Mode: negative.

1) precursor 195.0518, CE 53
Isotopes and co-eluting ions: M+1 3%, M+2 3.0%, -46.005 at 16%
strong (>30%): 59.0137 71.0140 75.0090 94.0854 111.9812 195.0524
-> Best ion formula, uncertain: C6H11O7-. A better scan would help confirm this. Estimated probability 0.84. Observed at 12.5 min.
Fragment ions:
59.0137: C2H3O2-
71.0140: C3H3O2-
75.0090: C2H3O3-
111.9812: C4O4-•
195.0524: C6H11O7- (precursor)

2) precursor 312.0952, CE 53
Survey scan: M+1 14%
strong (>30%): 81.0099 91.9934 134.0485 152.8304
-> Best ion formula, uncertain: C11H14N5O6-. A better scan would help confirm this. Much of the strong signal is not assigned to this ion. Observed at 12.5 min.

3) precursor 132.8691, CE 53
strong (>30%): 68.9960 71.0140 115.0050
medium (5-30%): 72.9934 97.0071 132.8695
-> Not annotated. The spectrum may be mixed. Observed at 12.5 min.

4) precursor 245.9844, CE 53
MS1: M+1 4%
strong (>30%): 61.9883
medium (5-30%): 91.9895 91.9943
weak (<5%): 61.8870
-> Formula candidates: C4H9NO7PS-, score 0.54. Observed at 12.5 min.

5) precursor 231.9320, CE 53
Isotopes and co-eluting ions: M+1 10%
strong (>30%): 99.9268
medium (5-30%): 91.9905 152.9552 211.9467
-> Reads as inorganic or metal-containing ion. Estimated probability 0.65. Observed at 12.5 min.

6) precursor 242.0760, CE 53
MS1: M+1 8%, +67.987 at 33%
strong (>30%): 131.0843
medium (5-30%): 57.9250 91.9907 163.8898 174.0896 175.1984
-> Best ion formula, uncertain: C7H13N3NaO5-. This ion alone may not settle the call. Much of the strong signal is not assigned to this ion. Observed at 12.6 min.

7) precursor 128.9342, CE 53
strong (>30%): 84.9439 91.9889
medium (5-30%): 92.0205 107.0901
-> Reads as inorganic or metal-containing ion. A better scan would help confirm this. Estimated probability 0.78. The spectrum may be mixed. Observed at 12.6 min.

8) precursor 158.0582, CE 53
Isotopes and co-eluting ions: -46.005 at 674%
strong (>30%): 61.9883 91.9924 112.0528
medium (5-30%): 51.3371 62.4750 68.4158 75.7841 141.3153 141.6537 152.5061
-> Best ion formula, uncertain: C3H13NO4P-. Much of the strong signal is not assigned to this ion. Observed at 12.6 min.

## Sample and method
Acquired on: Thermo Q Exactive Orbitrap
Sample: run type: pooled QC; chromatography: HILIC; Merck SeQuant ZIC-HILIC (150 x 2.1 mm, 5 µm); material: Duodenum; treatment group: Quality Control; sample source: Quality Control
Project: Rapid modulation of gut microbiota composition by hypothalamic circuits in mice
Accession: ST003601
